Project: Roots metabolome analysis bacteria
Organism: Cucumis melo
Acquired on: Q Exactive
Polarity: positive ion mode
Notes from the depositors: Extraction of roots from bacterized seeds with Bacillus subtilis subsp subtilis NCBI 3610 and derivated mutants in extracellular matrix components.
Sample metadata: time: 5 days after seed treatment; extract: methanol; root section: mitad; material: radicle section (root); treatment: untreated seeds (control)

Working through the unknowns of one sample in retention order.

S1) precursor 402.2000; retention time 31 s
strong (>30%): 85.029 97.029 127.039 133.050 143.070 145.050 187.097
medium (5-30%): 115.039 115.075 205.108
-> Ion C15H32NO11+, likely [M+NH4]+ of C15H28O11; structure open.
Peak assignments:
  85.029 C4H5O2+
  97.029 C5H5O2+
  115.039 C5H7O3+
  115.075 C6H11O2+
  127.039 C6H7O3+
  133.050 C5H9O4+
  143.070 C7H11O3+
  145.050 C6H9O4+
  187.097 C9H15O4+
  205.108 C9H17O5+

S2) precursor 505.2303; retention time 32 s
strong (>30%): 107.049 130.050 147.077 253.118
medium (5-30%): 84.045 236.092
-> Ion C24H33N4O8+, likely [2M+H]+ of C12H16N2O4; structure open. Likely class: Carboxylic acids and derivatives. Another ion of the same compound would help confirm this.
Peak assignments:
  84.045 C4H6NO+
  107.049 C7H7O+
  130.050 C5H8NO3+
  147.077 C5H11N2O3+
  236.092 C12H14NO4+
  253.118 C12H17N2O4+

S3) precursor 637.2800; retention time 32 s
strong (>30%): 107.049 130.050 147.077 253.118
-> Low-mass fragments fit 147.077 C5H11N2O3+, 130.050 C5H8NO3+, 107.049 C7H7O+.

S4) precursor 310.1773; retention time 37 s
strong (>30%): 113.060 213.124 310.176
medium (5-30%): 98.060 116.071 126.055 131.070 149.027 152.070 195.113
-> Low-mass fragments fit 116.071 C5H10NO2+, 113.060 C6H9O2+. Ranked ion formulas (unconfirmed): C15H24N3O4+, score 0.41.

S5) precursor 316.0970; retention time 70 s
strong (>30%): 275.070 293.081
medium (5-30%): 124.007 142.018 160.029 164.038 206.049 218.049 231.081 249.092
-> Reads as calcium adduct ion (CaC16H20O4+).

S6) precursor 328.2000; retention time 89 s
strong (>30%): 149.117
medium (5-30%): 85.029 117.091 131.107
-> Low-mass fragments fit 149.117 C7H17O3+, 131.107 C7H15O2+, 85.029 C4H5O2+.

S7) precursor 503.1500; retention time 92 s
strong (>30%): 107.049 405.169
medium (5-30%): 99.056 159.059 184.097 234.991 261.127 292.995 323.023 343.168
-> Low-mass fragments fit 107.049 C7H7O+, 99.056 C4H7N2O+.

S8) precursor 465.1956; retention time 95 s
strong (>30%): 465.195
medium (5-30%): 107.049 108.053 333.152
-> Ion C18H34NaO12+, likely [M+Na]+ of C18H34O12; structure open. Another ion of the same compound would help confirm this.
Peak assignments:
  107.049 C7H7O+
  333.152 C13H26NaO8+
  465.195 precursor

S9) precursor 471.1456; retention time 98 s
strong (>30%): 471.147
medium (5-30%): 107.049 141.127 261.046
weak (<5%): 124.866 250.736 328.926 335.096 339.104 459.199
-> Neutral losses: C5H8O4 to 339.104. Ranked ion formulas (unconfirmed): C19H28NaO12+, score 0.23.

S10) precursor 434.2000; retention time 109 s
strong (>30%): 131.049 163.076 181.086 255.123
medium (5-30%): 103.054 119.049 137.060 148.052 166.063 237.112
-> Tentatively COc1cc(C=CCO)ccc1OC(CO)COC1OC(CO)C(O)C(O)C1O or a related isomer (C19H28O10, [M+NH4]+).
Peak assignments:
  103.054 C8H7+
  119.049 C8H7O+
  131.049 C9H7O+
  137.060 C8H9O2+
  163.076 C10H11O2+
  166.063 C9H10O3+•
  181.086 C10H13O3+
  237.112 C13H17O4+
  255.123 C13H19O5+
Candidates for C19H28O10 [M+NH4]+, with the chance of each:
  28% COc1cc(C=CCO)ccc1OC(CO)COC1OC(CO)C(O)C(O)C1O
  13% COc1cc(C=CCOC(CO)COC2OC(CO)C(O)C(O)C2O)ccc1O
  59% other

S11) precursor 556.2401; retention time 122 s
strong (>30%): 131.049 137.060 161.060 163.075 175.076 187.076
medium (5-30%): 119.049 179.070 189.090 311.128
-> Tentatively COc1cc(C(OC2OC(CO)C(O)C(O)C2O)C(CO)Oc2ccc(C=CCO)cc2OC)ccc1O or a related isomer (C26H34O12, [M+NH4]+).
Peak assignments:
  119.049 C8H7O+
  131.049 C9H7O+
  137.060 C8H9O2+
  161.060 C10H9O2+
  163.075 C10H11O2+
  175.076 C11H11O2+
  179.070 C10H11O3+
  187.076 C12H11O2+
  189.090 C12H13O2+
Candidates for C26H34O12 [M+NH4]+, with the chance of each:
  30% Citrusin A, COc1cc(C=CCO)ccc1OC(CO)C(O)c1ccc(OC2OC(CO)C(O)C(O)C2O)c(OC)c1
  13% COc1ccc(C(OC2OC(CO)C(O)C(O)C2O)C(CO)Oc2ccc(C=CCO)cc2OC)cc1O
  11% COc1cc(C(OC2OC(CO)C(O)C(O)C2O)C(CO)Oc2ccc(C=CCO)cc2OC)ccc1O
  7% COc1cc(C(O)C(CO)Oc2ccc(C=CCOC3OC(CO)C(O)C(O)C3O)cc2OC)ccc1O
  7% COc1cc(C(O)C(COC2OC(CO)C(O)C(O)C2O)Oc2ccc(C=CCO)cc2OC)ccc1O
  32% other

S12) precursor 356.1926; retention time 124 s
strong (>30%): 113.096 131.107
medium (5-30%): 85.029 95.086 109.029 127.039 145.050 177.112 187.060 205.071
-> Ranked ion formulas (unconfirmed): C14H30NO9+, score 0.82. The first would be C14H26O9 as [M+NH4]+. Under C14H30NO9+: fragment formulas: 187.060 C8H11O5+, 177.112 C8H17O4+, 145.050 C6H9O4+, 131.107 C7H15O2+, 127.039 C6H7O3+, 113.096 C7H13O+, 109.029 C6H5O2+, 95.086 C7H11+, 85.029 C4H5O2+.

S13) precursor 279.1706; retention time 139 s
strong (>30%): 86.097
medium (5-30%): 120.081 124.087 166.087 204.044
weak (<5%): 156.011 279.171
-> Tentatively H-Leu-Phe-OH, CC(C)CC(N)C(=O)NC(Cc1ccccc1)C(=O)O or a related isomer (C15H22N2O3, [M+H]+). Likely class: Carboxylic acids and derivatives.
Peak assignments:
  86.097 C5H12N+
  120.081 C8H10N+
  166.087 C9H12NO2+
  279.171 precursor
Candidates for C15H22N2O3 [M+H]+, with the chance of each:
  52% H-Leu-Phe-OH, CC(C)CC(N)C(=O)NC(Cc1ccccc1)C(=O)O
  6% H-Ile-Phe, CCC(C)C(N)C(=O)NC(Cc1ccccc1)C(=O)O
  42% other

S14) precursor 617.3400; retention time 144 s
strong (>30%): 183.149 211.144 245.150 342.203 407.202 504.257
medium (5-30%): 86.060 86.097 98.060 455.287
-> Ion C28H49N4O11+, likely [M+H]+ of C28H48N4O11; structure open.
Peak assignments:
  86.060 C4H8NO+
  86.097 C5H12N+
  98.060 C5H8NO+
  183.149 C10H19N2O+
  211.144 C11H19N2O2+
  245.150 C11H21N2O4+
  342.203 C16H28N3O5+
  407.202 C17H31N2O9+
  455.287 C22H39N4O6+
  504.257 C22H38N3O10+

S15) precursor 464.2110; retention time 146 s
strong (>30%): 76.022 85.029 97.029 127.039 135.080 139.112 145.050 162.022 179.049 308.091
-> Ranked ion formulas (unconfirmed): C24H34NO6S+, score 0.75. Under C24H34NO6S+: fragments: 179.049 C13H7O+, 162.022 C5H8NO3S+, 145.050 C6H9O4+, 139.112 C9H15O+, 135.080 C9H11O+, 127.039 C6H7O3+, 97.029 C5H5O2+, 85.029 C4H5O2+, 76.022 C2H6NS+.

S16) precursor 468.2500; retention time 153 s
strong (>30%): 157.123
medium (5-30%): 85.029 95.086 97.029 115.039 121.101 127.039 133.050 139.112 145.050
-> Low-mass fragments fit 157.123 C9H17O2+, 139.112 C9H15O+, 127.039 C6H7O3+, 121.101 C9H13+, 115.039 C5H7O3+, 97.029 C5H5O2+, 95.086 C7H11+, 85.029 C4H5O2+. Ranked ion formulas (unconfirmed): C24H39NO6P+, score 0.13.

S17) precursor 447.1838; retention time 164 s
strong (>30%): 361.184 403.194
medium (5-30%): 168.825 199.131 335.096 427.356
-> Neutral losses: CO2 to 403.194, C3H2O3 to 361.184. Ranked ion formulas (unconfirmed): C18H32NaO11+, score 0.62. The first would be C18H32O11 as [M+Na]+. Under C18H32NaO11+: main product ions: 403.194 C17H32NaO9+, 199.131 C9H20NaO3+.

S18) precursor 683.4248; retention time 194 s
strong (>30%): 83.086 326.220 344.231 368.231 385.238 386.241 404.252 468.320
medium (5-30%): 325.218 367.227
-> Low-mass fragments fit 83.086 C6H11+.

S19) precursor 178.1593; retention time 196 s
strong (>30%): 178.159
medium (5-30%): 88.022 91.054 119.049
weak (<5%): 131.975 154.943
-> Tentative composition C12H20N+.

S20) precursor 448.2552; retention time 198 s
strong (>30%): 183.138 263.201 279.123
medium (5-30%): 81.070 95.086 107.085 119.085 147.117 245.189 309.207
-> Ranked ion formulas (unconfirmed): C21H38NO9+, score 0.71. The first would be C21H34O9 as [M+NH4]+. Under C21H38NO9+: fragment formulas: 309.207 C18H29O4+, 263.201 C17H27O2+, 245.189 C17H25O+, 183.138 C11H19O2+, 147.117 C11H15+, 119.085 C9H11+, 107.085 C8H11+, 95.086 C7H11+, 81.070 C6H9+.

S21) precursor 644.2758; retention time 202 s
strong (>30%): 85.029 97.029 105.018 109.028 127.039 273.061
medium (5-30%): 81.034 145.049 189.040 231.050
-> Low-mass fragments fit 127.039 C6H7O3+, 105.018 C3H5O4+, 97.029 C5H5O2+, 85.029 C4H5O2+, 81.034 C5H5O+.

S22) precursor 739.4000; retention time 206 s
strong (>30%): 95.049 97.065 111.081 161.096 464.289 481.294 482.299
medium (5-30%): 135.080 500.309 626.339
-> Low-mass fragments fit 111.081 C7H11O+, 97.065 C6H9O+, 95.049 C6H7O+.

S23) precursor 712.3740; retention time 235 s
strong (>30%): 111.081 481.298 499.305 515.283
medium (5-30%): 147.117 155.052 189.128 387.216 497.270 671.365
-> Ion C36H58NO11S+, likely [M+NH4]+ of C36H54O11S; structure open. Likely class: Steroids and steroid derivatives.
Peak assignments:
  111.081 C7H11O+
  147.117 C11H15+
  155.052 C8H11OS+
  189.128 C13H17O+

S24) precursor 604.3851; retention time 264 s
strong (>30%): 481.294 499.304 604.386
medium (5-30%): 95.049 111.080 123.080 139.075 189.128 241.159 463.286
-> Composition C34H54NO8+; not identified further. Some main peaks are unassigned, so the spectrum may be mixed.

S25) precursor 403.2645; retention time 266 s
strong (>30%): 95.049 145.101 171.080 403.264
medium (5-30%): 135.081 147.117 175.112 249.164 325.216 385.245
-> Ranked ion formulas (unconfirmed): C28H35O2+, score 0.70. Under C28H35O2+: peaks explained: 325.216 C22H29O2+, 249.164 C19H21+, 175.112 C12H15O+, 171.080 C12H11O+, 147.117 C11H15+, 145.101 C11H13+, 135.081 C9H11O+, 95.049 C6H7O+.

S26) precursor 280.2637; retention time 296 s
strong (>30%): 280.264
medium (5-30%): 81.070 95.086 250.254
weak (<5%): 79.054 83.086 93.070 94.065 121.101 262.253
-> Tentatively the lipid SPB 18:2;O2 (C18H35NO2, [M+H-H2O]+).
Peak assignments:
  79.054 C6H7+
  81.070 C6H9+
  83.086 C6H11+
  93.070 C7H9+
  94.065 C6H8N+
  95.086 C7H11+
  121.101 C9H13+
  250.254 C17H32N+
  262.253 C18H32N+
  280.264 precursor

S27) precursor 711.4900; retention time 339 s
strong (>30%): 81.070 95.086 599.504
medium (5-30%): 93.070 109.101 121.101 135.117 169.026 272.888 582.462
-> Low-mass fragments fit 135.117 C10H15+, 121.101 C9H13+, 109.101 C8H13+, 95.086 C7H11+, 93.070 C7H9+, 81.070 C6H9+.

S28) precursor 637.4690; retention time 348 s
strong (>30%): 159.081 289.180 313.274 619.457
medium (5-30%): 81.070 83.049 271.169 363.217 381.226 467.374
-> Tentative composition C37H65O8+.
Peak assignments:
  81.070 C6H9+
  83.049 C5H7O+
  159.081 C11H11O+
  271.169 C18H23O2+
  289.180 C18H25O3+
  313.274 C19H37O3+
  363.217 C21H31O5+
  381.226 C21H33O6+
  467.374 C28H51O5+
  619.457 C37H63O7+

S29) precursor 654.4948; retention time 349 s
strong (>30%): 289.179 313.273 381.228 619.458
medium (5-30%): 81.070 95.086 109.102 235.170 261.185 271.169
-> Tentative composition C37H68NO8+.
Peak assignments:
  81.070 C6H9+
  95.086 C7H11+
  109.102 C8H13+
  235.170 C15H23O2+
  261.185 C17H25O2+
  271.169 C18H23O2+
  289.179 C18H25O3+
  313.273 C19H37O3+
  381.228 C21H33O6+
  619.458 C37H63O7+

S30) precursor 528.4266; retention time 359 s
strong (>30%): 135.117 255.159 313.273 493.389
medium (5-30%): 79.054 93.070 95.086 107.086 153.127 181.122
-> Tentative composition C30H58NO6+.
Peak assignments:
  79.054 C6H7+
  93.070 C7H9+
  95.086 C7H11+
  107.086 C8H11+
  135.117 C10H15+
  153.127 C10H17O+
  181.122 C11H17O2+
  255.159 C14H23O4+
  313.273 C19H37O3+
  493.389 C30H53O5+

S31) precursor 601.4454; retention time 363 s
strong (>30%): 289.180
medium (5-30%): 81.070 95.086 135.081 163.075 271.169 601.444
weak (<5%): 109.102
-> Tentative composition C37H61O6+. Another ion of the same compound would help confirm this.
Peak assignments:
  81.070 C6H9+
  95.086 C7H11+
  109.102 C8H13+
  135.081 C9H11O+
  163.075 C10H11O2+
  271.169 C18H23O2+
  289.180 C18H25O3+
  601.444 precursor

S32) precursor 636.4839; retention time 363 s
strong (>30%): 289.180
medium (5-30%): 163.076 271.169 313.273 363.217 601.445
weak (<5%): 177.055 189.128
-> Tentative composition C37H66NO7+.
Peak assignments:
  163.076 C10H11O2+
  177.055 C10H9O3+
  189.128 C13H17O+
  271.169 C18H23O2+
  289.180 C18H25O3+
  313.273 C19H37O3+
  363.217 C21H31O5+
  601.445 C37H61O6+

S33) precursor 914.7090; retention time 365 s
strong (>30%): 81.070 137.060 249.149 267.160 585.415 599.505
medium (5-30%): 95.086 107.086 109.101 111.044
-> Low-mass fragments fit 111.044 C6H7O2+, 109.101 C8H13+, 107.086 C8H11+, 95.086 C7H11+, 81.070 C6H9+.

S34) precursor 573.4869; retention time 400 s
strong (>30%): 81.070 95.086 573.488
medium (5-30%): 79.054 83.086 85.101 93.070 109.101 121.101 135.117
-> Ranked ion formulas (unconfirmed): C37H65O4+, score 0.69; C32H65N2O6+, score 0.09. Under C37H65O4+: fragments: 135.117 C10H15+, 121.101 C9H13+, 109.101 C8H13+, 95.086 C7H11+, 93.070 C7H9+, 85.101 C6H13+, 83.086 C6H11+, 81.070 C6H9+, 79.054 C6H7+.
